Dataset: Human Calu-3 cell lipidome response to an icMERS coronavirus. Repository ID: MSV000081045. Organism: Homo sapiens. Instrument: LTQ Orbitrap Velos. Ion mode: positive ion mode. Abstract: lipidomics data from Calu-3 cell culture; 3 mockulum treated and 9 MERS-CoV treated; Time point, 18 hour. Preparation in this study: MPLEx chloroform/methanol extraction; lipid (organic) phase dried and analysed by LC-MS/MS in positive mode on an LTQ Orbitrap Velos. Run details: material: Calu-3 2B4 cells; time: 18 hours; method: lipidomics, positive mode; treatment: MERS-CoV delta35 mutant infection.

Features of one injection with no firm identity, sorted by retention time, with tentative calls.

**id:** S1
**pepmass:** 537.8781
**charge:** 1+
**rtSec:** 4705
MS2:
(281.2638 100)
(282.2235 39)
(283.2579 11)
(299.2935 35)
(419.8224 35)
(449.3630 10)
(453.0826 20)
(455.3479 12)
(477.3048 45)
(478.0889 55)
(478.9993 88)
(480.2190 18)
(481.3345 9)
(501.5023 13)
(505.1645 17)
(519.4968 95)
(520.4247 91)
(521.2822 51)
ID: Reads as inorganic or metal-containing ion. This scan alone may not settle the call. Confidence 0.78.

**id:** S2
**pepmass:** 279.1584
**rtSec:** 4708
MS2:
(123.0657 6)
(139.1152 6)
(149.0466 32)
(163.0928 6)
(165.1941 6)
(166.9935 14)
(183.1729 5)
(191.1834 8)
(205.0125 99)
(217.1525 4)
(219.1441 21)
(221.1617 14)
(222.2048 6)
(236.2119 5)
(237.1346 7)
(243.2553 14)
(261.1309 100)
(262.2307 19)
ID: Ion formula C16H23O4+; adduct and structure open. This scan alone may not settle the call. Some main peaks are unassigned, so the spectrum may be mixed.

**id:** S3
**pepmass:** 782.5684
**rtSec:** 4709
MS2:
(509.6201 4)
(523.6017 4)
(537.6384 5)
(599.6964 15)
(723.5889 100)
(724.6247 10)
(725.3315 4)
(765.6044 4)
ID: Ion formula probably C44H81NO8P+. This scan alone may not settle the call. Some main peaks are unassigned, so the spectrum may be mixed.
